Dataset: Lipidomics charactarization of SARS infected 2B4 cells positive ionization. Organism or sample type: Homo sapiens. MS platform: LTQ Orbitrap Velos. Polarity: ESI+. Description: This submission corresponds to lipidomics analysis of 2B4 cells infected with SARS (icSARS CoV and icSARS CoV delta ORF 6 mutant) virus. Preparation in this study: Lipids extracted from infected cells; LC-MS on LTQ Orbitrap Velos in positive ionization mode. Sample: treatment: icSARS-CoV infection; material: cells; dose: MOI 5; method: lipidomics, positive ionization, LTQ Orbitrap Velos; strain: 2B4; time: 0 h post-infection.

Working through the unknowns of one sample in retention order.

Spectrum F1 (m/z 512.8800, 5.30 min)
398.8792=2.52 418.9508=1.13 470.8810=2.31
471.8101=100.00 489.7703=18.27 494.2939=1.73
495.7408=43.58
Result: Reads as inorganic or metal-containing ion.

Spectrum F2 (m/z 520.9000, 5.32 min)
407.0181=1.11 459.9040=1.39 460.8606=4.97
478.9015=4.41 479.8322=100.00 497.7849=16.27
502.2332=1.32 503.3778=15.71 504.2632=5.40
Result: Reads as inorganic or metal-containing ion.

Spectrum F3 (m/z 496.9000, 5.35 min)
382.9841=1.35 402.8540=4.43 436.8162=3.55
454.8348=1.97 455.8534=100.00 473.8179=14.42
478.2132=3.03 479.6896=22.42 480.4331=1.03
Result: Reads as inorganic or metal-containing ion. A better scan would help confirm this.

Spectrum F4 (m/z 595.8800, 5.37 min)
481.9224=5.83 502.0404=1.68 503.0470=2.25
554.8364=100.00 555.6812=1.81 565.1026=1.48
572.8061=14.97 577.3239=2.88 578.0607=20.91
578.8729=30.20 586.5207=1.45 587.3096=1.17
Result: Reads as inorganic or metal-containing ion. A better scan would help confirm this.

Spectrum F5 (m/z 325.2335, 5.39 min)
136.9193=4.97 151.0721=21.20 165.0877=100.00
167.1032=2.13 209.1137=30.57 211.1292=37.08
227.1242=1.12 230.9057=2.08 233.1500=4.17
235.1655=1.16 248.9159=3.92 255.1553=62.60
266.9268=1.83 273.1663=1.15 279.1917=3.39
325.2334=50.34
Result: Formula candidates: C17H34NaO4+ 0.21.

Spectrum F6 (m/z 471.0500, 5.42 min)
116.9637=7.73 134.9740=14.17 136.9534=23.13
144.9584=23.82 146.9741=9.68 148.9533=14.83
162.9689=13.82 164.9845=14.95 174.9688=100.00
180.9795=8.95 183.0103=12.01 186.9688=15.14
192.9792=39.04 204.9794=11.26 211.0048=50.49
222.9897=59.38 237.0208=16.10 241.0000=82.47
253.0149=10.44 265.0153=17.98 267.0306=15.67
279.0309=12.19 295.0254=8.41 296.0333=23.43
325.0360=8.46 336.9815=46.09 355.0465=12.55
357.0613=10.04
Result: Formula candidates: C18H19N2O9S2+ 0.18.

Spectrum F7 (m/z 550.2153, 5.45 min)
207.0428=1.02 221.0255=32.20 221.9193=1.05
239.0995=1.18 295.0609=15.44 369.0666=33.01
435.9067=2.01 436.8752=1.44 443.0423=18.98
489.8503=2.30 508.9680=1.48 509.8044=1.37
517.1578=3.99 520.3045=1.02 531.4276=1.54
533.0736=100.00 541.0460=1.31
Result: Reads as siloxane background ion. A better scan would help confirm this.

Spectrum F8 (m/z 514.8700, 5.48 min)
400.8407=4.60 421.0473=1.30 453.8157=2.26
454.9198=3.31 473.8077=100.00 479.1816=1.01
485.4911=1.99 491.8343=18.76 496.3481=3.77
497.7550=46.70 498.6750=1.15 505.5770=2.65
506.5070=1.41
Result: Reads as inorganic or metal-containing ion.

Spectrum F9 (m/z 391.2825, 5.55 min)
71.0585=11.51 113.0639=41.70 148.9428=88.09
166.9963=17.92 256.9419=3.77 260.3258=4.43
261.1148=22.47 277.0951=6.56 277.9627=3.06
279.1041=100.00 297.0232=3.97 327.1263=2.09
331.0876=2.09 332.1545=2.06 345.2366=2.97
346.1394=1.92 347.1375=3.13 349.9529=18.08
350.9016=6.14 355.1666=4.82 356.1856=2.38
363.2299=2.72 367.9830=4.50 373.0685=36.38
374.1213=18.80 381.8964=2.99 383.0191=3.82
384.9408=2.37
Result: Best ion formula, uncertain: C24H39O4+. A better scan would help confirm this. Much of the strong signal is not assigned to this ion.

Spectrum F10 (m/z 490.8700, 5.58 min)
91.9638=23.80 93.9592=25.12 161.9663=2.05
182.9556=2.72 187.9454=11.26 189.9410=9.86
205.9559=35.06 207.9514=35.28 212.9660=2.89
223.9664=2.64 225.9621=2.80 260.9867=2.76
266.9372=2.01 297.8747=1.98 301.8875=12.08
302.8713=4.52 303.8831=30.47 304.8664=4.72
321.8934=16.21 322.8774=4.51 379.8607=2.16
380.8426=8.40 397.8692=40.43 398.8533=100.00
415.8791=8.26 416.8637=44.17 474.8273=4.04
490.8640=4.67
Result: Reads as inorganic or metal-containing ion.

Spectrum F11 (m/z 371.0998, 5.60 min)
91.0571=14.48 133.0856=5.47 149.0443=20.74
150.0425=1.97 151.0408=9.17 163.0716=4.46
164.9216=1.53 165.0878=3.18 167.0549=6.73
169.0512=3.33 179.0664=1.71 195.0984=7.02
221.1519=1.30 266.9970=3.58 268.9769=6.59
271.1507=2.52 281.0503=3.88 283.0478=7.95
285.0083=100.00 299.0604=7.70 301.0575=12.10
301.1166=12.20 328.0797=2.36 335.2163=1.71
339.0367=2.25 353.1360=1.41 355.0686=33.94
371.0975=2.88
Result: Reads as siloxane background ion. A better scan would help confirm this.

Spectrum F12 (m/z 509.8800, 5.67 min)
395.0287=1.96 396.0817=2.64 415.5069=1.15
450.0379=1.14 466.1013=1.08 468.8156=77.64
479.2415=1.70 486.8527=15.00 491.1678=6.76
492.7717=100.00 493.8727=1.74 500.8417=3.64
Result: Reads as inorganic or metal-containing ion. A better scan would help confirm this.

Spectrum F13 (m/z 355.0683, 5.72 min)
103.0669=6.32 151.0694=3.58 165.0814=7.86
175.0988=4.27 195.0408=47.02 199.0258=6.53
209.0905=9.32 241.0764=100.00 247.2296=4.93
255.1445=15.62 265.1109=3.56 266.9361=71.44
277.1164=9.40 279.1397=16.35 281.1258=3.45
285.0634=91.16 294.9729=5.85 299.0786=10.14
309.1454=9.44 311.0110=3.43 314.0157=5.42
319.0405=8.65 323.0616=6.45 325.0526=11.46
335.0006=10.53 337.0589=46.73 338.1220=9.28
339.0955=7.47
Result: Reads as siloxane background ion. A better scan would help confirm this.

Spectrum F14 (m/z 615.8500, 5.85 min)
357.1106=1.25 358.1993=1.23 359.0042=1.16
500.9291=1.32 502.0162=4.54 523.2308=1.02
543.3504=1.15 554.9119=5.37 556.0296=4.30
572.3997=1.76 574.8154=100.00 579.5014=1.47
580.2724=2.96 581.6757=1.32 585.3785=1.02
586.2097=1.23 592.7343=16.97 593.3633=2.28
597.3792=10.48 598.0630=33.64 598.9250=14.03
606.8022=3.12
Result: Reads as inorganic or metal-containing ion. A better scan would help confirm this.

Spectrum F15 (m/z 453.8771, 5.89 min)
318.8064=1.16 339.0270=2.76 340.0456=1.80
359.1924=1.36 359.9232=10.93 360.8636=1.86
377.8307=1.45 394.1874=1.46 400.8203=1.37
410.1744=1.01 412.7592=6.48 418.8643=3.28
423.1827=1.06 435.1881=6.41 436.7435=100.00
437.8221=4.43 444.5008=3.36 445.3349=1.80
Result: Reads as inorganic or metal-containing ion.

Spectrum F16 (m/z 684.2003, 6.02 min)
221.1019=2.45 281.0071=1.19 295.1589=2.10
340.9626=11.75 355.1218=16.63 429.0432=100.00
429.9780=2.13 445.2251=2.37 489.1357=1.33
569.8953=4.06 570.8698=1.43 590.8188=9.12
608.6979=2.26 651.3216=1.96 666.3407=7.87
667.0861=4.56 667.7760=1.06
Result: Reads as siloxane background ion. A better scan would help confirm this.

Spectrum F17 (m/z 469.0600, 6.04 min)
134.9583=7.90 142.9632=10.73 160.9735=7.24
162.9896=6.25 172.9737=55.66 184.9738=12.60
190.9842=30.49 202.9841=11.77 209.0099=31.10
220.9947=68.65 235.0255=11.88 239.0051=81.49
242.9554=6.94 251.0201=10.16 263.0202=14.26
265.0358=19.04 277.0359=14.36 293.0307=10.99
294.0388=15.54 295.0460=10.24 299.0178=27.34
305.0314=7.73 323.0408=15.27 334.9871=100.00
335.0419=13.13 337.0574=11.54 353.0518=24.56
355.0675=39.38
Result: Reads as metal adduct ion.

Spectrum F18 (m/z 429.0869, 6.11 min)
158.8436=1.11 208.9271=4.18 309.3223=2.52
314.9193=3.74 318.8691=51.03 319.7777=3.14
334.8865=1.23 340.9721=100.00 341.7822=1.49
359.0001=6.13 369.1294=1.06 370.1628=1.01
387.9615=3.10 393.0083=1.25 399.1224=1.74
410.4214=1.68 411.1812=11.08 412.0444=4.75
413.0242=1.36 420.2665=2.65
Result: Reads as siloxane background ion. A better scan would help confirm this.

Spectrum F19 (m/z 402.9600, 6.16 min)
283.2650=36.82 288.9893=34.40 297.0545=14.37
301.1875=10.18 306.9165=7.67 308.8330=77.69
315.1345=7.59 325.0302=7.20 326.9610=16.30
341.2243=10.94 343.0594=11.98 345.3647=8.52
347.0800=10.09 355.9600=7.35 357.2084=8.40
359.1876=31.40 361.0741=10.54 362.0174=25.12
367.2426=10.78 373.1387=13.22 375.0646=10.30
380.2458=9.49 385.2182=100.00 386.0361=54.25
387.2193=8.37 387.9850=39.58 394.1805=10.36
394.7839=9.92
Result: Reads as inorganic or metal-containing ion. A better scan would help confirm this.
